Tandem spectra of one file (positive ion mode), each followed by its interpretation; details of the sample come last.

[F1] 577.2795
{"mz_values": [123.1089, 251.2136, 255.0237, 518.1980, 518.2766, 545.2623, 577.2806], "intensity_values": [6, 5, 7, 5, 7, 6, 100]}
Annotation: Tentative composition C32H42NaO8+. A better scan would help confirm this. RT 467 s.

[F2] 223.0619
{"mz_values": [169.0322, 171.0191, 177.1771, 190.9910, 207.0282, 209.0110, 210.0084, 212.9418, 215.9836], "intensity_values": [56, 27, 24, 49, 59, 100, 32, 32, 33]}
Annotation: Likely siloxane background ion. A better scan would help confirm this. (p = 0.93). RT 486 s.

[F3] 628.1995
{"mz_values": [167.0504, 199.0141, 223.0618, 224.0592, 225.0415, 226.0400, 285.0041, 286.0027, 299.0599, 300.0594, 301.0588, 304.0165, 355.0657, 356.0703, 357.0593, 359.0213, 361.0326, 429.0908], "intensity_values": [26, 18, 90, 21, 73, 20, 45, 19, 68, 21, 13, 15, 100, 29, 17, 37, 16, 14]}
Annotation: Likely siloxane background ion. (p = 0.95). RT 487 s.

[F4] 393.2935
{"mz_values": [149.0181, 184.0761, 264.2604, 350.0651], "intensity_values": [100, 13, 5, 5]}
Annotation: Tentative composition C22H42NaO4+. A better scan would help confirm this. Some main peaks are unassigned, so the spectrum may be mixed. RT 493 s.

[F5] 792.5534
{"mz_values": [119.0833, 155.0028, 169.0993, 184.0706, 184.8880, 185.0792, 200.9450, 226.9447, 267.2564, 267.2752, 341.2927, 341.3174, 354.2784, 386.2665, 388.8303, 651.5356, 652.5317, 653.5265], "intensity_values": [8, 7, 6, 100, 8, 15, 12, 20, 7, 7, 9, 11, 10, 7, 8, 60, 24, 8], "ann": ["", "", "", "", "", "C9H13O4+", "", "", "", "", "", "C25H41+", "", "", "", "C43H71O4+", "", "C39H74O5P+"]}
Annotation: Composition C45H79NO8P+; not identified further. Class: Glycerophospholipids. (p = 0.93). RT 507 s.

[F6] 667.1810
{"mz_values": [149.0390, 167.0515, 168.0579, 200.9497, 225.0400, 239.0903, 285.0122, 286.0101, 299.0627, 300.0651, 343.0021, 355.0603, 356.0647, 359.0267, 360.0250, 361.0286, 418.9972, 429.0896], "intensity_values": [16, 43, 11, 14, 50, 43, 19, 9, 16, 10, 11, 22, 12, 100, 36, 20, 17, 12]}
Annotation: Likely siloxane background ion. (p = 0.95). RT 512 s.

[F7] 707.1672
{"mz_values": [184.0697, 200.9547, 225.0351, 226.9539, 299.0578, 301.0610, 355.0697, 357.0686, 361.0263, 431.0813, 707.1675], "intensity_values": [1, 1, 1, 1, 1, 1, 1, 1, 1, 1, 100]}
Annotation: Likely siloxane background ion. A better scan would help confirm this. (p = 0.93). RT 512 s.

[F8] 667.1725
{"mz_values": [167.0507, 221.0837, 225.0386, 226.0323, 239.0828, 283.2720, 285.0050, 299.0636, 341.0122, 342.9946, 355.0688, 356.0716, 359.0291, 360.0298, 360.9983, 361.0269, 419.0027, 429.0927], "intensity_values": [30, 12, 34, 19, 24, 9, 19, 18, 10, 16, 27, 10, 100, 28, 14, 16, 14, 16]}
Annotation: Likely siloxane background ion. A better scan would help confirm this. (p = 0.93). RT 512 s.

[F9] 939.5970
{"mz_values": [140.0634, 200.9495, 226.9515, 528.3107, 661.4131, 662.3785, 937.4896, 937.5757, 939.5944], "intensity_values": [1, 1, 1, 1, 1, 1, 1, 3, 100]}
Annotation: Tentative composition C51H88O13P+. A better scan would help confirm this. RT 514 s.

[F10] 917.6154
{"mz_values": [163.1099, 219.1684, 259.1641, 415.1718, 416.1768, 471.2353, 472.2382, 527.2975, 528.3055, 529.2984, 563.2289, 581.2338, 582.2228, 582.2486, 619.2938, 637.3007, 675.3505, 732.4126], "intensity_values": [9, 9, 19, 92, 25, 87, 29, 100, 29, 9, 28, 24, 8, 9, 18, 11, 16, 8], "ann": ["C11H15O+", "", "", "", "", "", "", "C31H43O7+", "", "", "C32H35O9+", "C32H37O10+", "", "", "C36H43O9+", "C36H45O10+", "C40H51O9+", ""]}
Annotation: [M+H]+ of C56H84O10; best candidate, uncertain: CC(C)(C)c1cc(CCC(=O)OCC(CO)(COC(=O)CCc2cc(C(C)(C)C)c(O)c(C(C)(C)C)c2)COC(=O)CCc2cc(C(C)(C)C)c(O)c(C(C)(C)C)c2)cc(C(C)(C)C)c1O. A better scan would help confirm this. (p = 0.68). RT 514 s.
Possible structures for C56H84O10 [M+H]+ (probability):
  CC(C)(C)c1cc(CCC(=O)OCC(CO)(COC(=O)CCc2cc(C(C)(C)C)c(O)c(C(C)(C)C)c2)COC(=O)CCc2cc(C(C)(C)C)c(O)c(C(C)(C)C)c2)cc(C(C)(C)C)c1O 0.68
  none of these 0.32

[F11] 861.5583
{"mz_values": [149.0543, 163.1084, 226.9449, 415.1732, 416.1777, 441.2995, 442.3056, 471.2390, 472.2469, 473.2545, 527.3026, 528.3066, 563.2309, 564.2312, 581.2332, 619.2281, 619.2882, 722.5521], "intensity_values": [12, 11, 15, 100, 23, 29, 15, 98, 23, 15, 71, 25, 21, 17, 20, 12, 20, 14], "ann": ["C4H9N2O4+", "C6H15N2O3+", "", "", "", "", "", "", "", "", "", "", "C26H41KN2O7P+", "", "C26H43KN2O8P+", "", "C30H49KN2O7P+", ""]}
Annotation: Tentative composition C46H83KN2O8P+. Another ion of the same compound would help confirm this. (p = 0.54). RT 515 s.

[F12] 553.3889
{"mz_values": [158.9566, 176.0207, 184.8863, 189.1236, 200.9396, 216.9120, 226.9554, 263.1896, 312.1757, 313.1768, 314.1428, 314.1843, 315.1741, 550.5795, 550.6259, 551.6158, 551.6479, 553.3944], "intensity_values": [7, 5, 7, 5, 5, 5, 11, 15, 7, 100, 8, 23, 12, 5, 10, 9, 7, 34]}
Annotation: Tentative composition C30H58NaO5S+. A better scan would help confirm this. Some main peaks are unassigned, so the spectrum may be mixed. RT 529 s.

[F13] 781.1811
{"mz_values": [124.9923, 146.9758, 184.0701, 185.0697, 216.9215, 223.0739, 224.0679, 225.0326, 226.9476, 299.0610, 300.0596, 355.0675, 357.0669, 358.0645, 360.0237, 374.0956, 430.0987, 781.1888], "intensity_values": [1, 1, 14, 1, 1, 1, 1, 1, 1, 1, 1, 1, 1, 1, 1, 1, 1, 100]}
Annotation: Likely siloxane background ion. A better scan would help confirm this. (p = 0.93). RT 533 s.

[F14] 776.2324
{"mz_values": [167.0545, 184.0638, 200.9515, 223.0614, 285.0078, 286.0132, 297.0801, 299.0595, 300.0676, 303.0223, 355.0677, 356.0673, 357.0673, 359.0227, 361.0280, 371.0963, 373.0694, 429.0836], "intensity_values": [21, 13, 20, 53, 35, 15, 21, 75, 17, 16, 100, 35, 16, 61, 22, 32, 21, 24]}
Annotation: Likely siloxane background ion. (p = 0.95). RT 534 s.

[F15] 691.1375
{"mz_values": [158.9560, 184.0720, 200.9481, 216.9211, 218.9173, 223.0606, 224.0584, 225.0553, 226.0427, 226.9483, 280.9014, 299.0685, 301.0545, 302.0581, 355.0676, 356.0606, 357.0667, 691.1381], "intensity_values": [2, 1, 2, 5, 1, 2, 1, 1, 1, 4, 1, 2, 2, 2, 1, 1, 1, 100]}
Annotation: Likely inorganic or metal-containing ion. A better scan would help confirm this. (p = 0.78). RT 545 s.

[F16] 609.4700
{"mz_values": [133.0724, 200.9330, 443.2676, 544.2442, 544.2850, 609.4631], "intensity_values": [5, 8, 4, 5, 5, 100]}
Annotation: Tentative composition C32H67NO7P+. What was isolated is the M+1 isotope of that ion. RT 552 s.

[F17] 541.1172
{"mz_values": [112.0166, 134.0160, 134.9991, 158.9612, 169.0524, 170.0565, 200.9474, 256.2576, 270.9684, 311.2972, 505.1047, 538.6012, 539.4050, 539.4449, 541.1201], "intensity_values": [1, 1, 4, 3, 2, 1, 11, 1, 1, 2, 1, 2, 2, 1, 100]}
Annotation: Likely siloxane background ion. A better scan would help confirm this. (p = 0.93). RT 555 s.

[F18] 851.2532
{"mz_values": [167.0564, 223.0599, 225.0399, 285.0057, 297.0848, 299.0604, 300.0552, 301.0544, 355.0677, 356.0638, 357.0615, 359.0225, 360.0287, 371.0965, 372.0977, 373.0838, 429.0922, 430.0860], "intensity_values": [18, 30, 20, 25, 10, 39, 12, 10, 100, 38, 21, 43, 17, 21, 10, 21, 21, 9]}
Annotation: Likely siloxane background ion. (p = 0.95). RT 556 s.

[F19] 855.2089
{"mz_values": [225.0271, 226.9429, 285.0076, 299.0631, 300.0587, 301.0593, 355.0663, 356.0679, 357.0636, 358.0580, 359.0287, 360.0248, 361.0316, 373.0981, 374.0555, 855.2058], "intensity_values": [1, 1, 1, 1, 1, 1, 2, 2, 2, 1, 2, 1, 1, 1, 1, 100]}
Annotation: Likely siloxane background ion. (p = 0.95). RT 556 s.

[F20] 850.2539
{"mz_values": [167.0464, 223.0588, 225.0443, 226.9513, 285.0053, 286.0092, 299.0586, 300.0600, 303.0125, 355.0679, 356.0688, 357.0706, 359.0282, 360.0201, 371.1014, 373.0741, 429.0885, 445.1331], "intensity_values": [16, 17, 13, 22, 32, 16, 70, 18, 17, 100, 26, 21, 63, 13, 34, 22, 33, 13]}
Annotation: Likely siloxane background ion. A better scan would help confirm this. (p = 0.93). RT 557 s.

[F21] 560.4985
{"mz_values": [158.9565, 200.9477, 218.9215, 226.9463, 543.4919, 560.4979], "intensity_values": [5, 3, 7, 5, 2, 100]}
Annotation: Likely inorganic or metal-containing ion. A better scan would help confirm this. (p = 0.78). RT 561 s.

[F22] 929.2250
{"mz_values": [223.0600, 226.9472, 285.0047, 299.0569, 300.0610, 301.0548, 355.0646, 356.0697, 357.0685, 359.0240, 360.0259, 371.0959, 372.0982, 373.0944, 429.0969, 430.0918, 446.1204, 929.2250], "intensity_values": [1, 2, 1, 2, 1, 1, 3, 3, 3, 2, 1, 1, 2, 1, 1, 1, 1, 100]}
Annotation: Likely siloxane background ion. (p = 0.95). RT 580 s.

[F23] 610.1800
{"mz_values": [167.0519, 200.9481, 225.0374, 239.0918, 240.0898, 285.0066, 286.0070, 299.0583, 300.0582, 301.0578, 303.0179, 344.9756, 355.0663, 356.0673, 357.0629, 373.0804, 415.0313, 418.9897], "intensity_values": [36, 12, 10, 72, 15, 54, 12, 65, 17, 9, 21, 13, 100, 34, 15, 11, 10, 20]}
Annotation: Likely siloxane background ion. (p = 0.95). RT 581 s.

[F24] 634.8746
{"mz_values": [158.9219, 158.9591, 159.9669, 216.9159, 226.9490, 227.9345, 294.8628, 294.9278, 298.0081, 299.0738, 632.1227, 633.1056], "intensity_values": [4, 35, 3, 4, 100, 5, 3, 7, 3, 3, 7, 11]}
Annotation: Likely inorganic or metal-containing ion. A better scan would help confirm this. (p = 0.78). RT 581 s.

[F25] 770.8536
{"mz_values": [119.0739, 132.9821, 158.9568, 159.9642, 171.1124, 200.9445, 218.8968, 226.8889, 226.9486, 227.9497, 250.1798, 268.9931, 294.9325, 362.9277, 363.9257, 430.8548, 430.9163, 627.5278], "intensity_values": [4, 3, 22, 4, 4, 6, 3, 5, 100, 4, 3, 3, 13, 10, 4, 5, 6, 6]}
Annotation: Probably not a sample metabolite as such: salt cluster ion, C11H7O18F6Na10+. A better scan would help confirm this. (p = 0.88). RT 582 s.

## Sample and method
Source given for the study: animalia
MS platform: maXis
Preparation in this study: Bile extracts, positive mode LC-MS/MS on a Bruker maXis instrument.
Method: positive mode LC-MS/MS, maXis
Material: bile
Data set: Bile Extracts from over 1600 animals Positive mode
